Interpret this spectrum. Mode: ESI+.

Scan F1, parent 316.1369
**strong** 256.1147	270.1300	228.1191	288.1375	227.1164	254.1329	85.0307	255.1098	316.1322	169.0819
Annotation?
Neutral losses: CH2O2 to 270.1300, C2H4O2 to 256.1147.

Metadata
Organism or sample type: Homo sapiens
MS platform: 6545 Q-TOF LC/MS
Project: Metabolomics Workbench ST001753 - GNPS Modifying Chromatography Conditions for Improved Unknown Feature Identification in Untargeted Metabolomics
